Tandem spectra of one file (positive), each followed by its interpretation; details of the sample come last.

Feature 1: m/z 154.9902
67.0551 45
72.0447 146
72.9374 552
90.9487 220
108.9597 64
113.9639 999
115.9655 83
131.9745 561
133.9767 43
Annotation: Likely inorganic or metal-containing ion. Retention time: 4.9 min.

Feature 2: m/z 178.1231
58.0656 198 C3H8N+
88.0217 126
91.0542 207 C7H7+ loss of C4H9NO
119.0495 562 C8H7O+ loss of C3H9N
119.0869 103
133.1031 73
155.9770 152
161.1342 73
172.9551 75
178.1230 999 C11H16NO+ precursor
Annotation: Ion C11H16NO+, likely [M]+ of C11H16NO; structure open. Retention time: 4.7 min.
Chance of each structure for C11H16NO [M]+: (2-formylphenyl)methyl-trimethylazanium, C[N+](C)(C)Cc1ccccc1C=O (18%); trimethyl(phenacyl)azanium, C[N+](C)(C)CC(=O)c1ccccc1 (14%); (3-formylphenyl)methyl-trimethylazanium, C[N+](C)(C)Cc1cccc(C=O)c1 (12%); (4-formylphenyl)methyl-trimethylazanium, C[N+](C)(C)Cc1ccc(C=O)cc1 (10%); not listed (46%)

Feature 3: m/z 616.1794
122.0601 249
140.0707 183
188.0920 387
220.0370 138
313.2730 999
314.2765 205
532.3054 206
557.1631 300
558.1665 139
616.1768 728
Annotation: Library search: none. No formula scored well. Retention time: 5.1 min.

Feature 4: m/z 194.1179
58.0656 158 C3H8N+
95.0492 465 C6H7O+ loss of C5H9NO
109.9588 98
113.9640 186
131.9762 105
135.0443 546 C8H7O2+ loss of C3H9N
149.0599 145 C9H9O2+ loss of C2H7N
149.9618 108
167.0704 571
194.1178 999 C11H16NO2+ precursor
Annotation: Ion C11H16NO2+, likely [M+H]+ of C11H15NO2; structure open. Retention time: 5.0 min.

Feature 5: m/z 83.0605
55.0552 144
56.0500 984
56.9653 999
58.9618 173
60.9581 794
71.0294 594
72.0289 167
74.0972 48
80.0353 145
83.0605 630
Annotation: The ion is C4H7N2+. This scan alone may not settle the call. Much of the strong signal is not assigned to this ion. Retention time: 4.8 min.

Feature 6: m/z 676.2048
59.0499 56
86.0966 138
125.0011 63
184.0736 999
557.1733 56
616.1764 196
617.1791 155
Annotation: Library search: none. No formula scored well. Fragments with one fitting formula: 86.0966 C5H12N+, 59.0499 C3H7O+. Retention time: 4.9 min.

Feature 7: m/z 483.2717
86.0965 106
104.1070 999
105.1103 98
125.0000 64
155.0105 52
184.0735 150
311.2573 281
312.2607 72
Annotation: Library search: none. No formula scored well. Fragments with one fitting formula: 104.1070 C5H14NO+, 86.0965 C5H12N+. Often a marker: 104.1070 (choline); isomers are possible. Retention time: 5.2 min.

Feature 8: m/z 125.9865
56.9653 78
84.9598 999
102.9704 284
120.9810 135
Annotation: Reads as calcium adduct ion (CaC3H4NO2+). Retention time: 4.8 min.

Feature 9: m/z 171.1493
55.0547 125 C4H7+
56.9657 86
72.0447 531 C3H6NO+ loss of C6H13N
83.0856 187 C6H11+ loss of C3H8N2O
89.0710 852 C3H9N2O+ loss of C6H10
122.0194 156
143.0563 67
149.9425 62
150.0146 220
171.1492 999 C9H19N2O+ precursor
Annotation: Tentatively 3-Cyclohexyl-1,1-dimethylurea, CN(C)C(=O)NC1CCCCC1 (C9H18N2O, [M+H]+). Retention time: 5.0 min.
Chance of each structure for C9H18N2O [M+H]+: 3-Cyclohexyl-1,1-dimethylurea, CN(C)C(=O)NC1CCCCC1 (61%); not listed (39%)

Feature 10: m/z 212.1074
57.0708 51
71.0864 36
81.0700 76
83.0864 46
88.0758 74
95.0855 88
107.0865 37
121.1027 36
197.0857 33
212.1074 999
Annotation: Best ion formula, uncertain: C14H14NO+. The call may need more than this one scan. Retention time: 4.8 min.

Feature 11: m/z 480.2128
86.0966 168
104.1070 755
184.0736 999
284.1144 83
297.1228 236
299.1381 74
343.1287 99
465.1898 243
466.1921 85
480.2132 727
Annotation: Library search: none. Candidate ion formulas, none certain: C26H30N3O6+ (score 0.25, explains 83%). Fragments with one fitting formula: 104.1070 C5H14NO+, 86.0966 C5H12N+. Often a marker: 104.1070 (choline); isomers are possible. Retention time: 4.9 min.

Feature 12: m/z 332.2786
83.0856 218 C6H11+
93.0699 132 C7H9+
95.0855 463 C7H11+
107.0856 274 C8H11+
109.1013 310 C8H13+
121.1014 252 C9H13+
135.1170 999 C10H15+
149.1346 118
153.1275 289 C10H17O+
191.1796 368
Annotation: Ion C18H38NO4+, likely [M+NH4]+ of C18H34O4; structure open. Retention time: 4.8 min.
Chance of each structure for C18H34O4 [M+NH4]+: CC(C)CC(C)(C#CC(C)(CC(C)C)OCCO)OCCO (29%); not listed (71%)

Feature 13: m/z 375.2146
67.0547 12 C5H7+
75.1004 12
93.0705 17 C7H9+
99.9707 12
109.0659 12 C7H9O+
117.0720 11
133.1028 14
195.0646 21 C10H11O4+
235.0958 19
375.2145 999 C20H32NaO5+ precursor
Annotation: Best ion formula, uncertain: C20H32NaO5+. This scan alone may not settle the call. Retention time: 4.7 min.

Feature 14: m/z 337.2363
57.0704 153 C4H9+
67.0546 250 C5H7+
69.0702 207 C5H9+
71.0859 146 C5H11+
81.0701 368 C6H9+
91.0542 178 C7H7+
93.0699 212 C7H9+
95.0856 307 C7H11+
117.0700 146 C9H9+
126.0222 999
Annotation: Ion C20H33O4+, likely [M+H]+ of C20H32O4; structure open. Retention time: 5.1 min.

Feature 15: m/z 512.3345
60.0812 53 C3H10N+
86.0965 178 C5H12N+
104.1070 999 C5H14NO+
105.1103 52
125.0000 66 C2H6O4P+
184.0735 710 C5H15NO4P+
185.0771 44
512.3353 121 C24H51NO8P+ precursor
Annotation: Tentatively the lipid LPC 16:0;O (C24H50NO8P, [M+H]+). Retention time: 5.0 min.

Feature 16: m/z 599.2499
251.1176 355 C16H15N2O+
358.1556 269 C22H20N3O2+
359.1624 287
360.1699 240 C22H22N3O2+
402.1820 346 C24H24N3O3+
403.1917 358
418.1763 999 C24H24N3O4+
419.1796 276
464.1832 317
599.2513 266 C33H35N4O7+ precursor
Annotation: Ion C33H35N4O7+, likely [M+H]+ of C33H34N4O7; structure open. Retention time: 4.9 min.

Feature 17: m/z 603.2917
81.0700 201 C6H9+
91.0542 192 C7H7+
95.0855 190 C7H11+
98.9842 485 H4O4P+
105.0700 225 C8H9+
119.0857 262 C9H11+
133.1015 239 C10H13+
155.0105 999 C3H8O5P+
269.2260 362 C20H29+
287.2364 374 C20H31O+
Annotation: Best ion formula, uncertain: C29H48O11P+. Retention time: 5.2 min.

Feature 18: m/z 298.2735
55.0548 69 C4H7+
56.0500 122 C3H6N+
67.0546 89 C5H7+
69.0702 85 C5H9+
81.0701 115 C6H9+
95.0856 121 C7H11+
250.2528 115 C17H32N+ loss of CH4O2
262.2525 95 C18H32N+ loss of 2 H2O
280.2631 999 C18H34NO+ loss of H2O
281.2663 269
Annotation: Tentatively the lipid SPB 18:2;O2 (C18H35NO2, [M+H]+). Retention time: 4.7 min.

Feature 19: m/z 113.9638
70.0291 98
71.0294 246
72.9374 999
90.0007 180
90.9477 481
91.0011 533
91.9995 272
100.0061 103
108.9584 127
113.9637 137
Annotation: Reads as iron adduct ion (FeC2H4NO+). Retention time: 5.1 min.

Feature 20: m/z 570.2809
86.0965 203 C5H12N+
88.0393 470 C3H6NO2+
93.0699 111 C7H9+
98.9842 166 H4O4P+
104.1070 632 C5H14NO+
105.1104 129
106.0499 289 C3H8NO3+
184.0736 999 C5H15NO4P+
185.0771 159
385.2737 106
Annotation: Tentatively the lipid LPS 22:6 (C28H44NO9P, [M+H]+). Retention time: 5.1 min.

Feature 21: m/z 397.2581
101.0598 132 C5H9O2+
107.0492 232 C7H7O+ hydroxybenzyl
119.0704 94 C5H11O3+ (piece *CC(CO)(CO)CO)
149.0598 224 C9H9O2+
163.1118 137 C11H15O+
219.1748 126 C15H23O+ (piece *Cc1cc(C(C)(C)C)c(O)c(C(C)(C)C)c1)
267.1224 999 C14H19O5+
268.1259 188
285.1328 274 C14H21O6+
323.1851 197 C18H27O5+ loss of C4H10O
Annotation: Likely CC(C)(C)c1cc(CCC(=O)OCC(CO)(CO)CO)cc(C(C)(C)C)c1O (C22H36O6, [M+H]+). Retention time: 4.7 min.
Chance of each structure for C22H36O6 [M+H]+: CC(C)(C)c1cc(CCC(=O)OCC(CO)(CO)CO)cc(C(C)(C)C)c1O (71%); CC(C)(C)c1cc(CCC(=O)C(O)C(CO)(CO)CO)cc(C(C)(C)C)c1O (3%); not listed (26%)

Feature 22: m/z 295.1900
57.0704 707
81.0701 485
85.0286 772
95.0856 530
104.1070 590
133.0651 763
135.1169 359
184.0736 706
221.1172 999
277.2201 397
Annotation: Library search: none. No formula scored well. Fragments with one fitting formula: 135.1169 C10H15+, 104.1070 C5H14NO+, 95.0856 C7H11+, 85.0286 C4H5O2+, 81.0701 C6H9+, 57.0704 C4H9+. Often a marker: 104.1070 (choline); isomers are possible. Retention time: 4.9 min.

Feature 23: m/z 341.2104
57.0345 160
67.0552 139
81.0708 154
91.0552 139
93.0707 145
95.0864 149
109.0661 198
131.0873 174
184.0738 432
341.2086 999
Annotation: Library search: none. No formula scored well. Fragments with one fitting formula: 95.0864 C7H11+, 93.0707 C7H9+, 91.0552 C7H7+, 81.0708 C6H9+, 67.0552 C5H7+, 57.0345 C3H5O+. Often a marker: 91.0552 (benzyl or tropylium); isomers are possible. Retention time: 4.8 min.

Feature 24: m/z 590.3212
86.0965 172 C5H12N+
104.1071 999 C5H14NO+
105.1104 60
146.9820 160 C2H5NaO4P+
531.2493 214 C27H41NaO7P+ loss of C3H9N
532.2527 82
Annotation: Tentatively the lipid LPC 22:6 (C30H50NO7P, [M+Na]+). Retention time: 5.1 min.

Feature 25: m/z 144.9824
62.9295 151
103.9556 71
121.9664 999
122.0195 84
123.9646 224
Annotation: Likely inorganic or metal-containing ion. Retention time: 4.9 min.

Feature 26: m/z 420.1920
343.1500 47
344.1487 47
345.1474 723
346.1504 210
359.1633 79
360.1708 999 C22H22N3O2+ loss of C2H4O2
361.1737 317
402.1816 416 C24H24N3O3+ loss of H2O
403.1845 131
405.1703 92
Annotation: Ion C24H26N3O4+, likely [M+H]+ of C24H25N3O4; structure open. Retention time: 4.7 min.

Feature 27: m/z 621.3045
67.0546 524 C5H7+
81.0700 579 C6H9+
91.0542 544 C7H7+
93.0699 506 C7H9+
95.0855 503 C7H11+
98.9842 798 H4O4P+
119.0857 557 C9H11+
155.0105 887 C3H8O5P+
269.2260 495 C20H29+
361.2738 999 C23H37O3+
Annotation: Tentatively the lipid LPI 20:4 (C29H49O12P, [M+H]+). Retention time: 5.1 min.

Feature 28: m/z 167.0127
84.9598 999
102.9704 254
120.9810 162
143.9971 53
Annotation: Likely inorganic or metal-containing ion. Retention time: 4.9 min.

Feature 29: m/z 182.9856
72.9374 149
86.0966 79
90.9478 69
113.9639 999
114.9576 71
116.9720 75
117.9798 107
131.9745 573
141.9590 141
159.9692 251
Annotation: Likely inorganic or metal-containing ion. Retention time: 4.9 min.

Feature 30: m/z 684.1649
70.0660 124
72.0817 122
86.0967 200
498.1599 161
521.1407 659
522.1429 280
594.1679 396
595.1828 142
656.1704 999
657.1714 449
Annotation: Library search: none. No formula scored well. Precursor loses CO to 656.1704. Fragments with one fitting formula: 86.0967 C5H12N+, 72.0817 C4H10N+, 70.0660 C4H8N+. Often a marker: 86.0967 (leucine or isoleucine immonium); isomers are possible. Retention time: 4.8 min.

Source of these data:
Species: Mus musculus
Mass spectrometer: Q-Exactive
Preparation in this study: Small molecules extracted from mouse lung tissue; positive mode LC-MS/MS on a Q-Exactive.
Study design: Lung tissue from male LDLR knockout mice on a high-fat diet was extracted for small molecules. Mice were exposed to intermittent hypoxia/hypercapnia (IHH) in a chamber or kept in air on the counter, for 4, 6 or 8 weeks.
Material: lung tissue
Genotype: LDLR knockout
Medium: high-fat diet
Method: positive mode LC-MS/MS, Q-Exactive
Dataset: Mouse Lung Tissue Extract
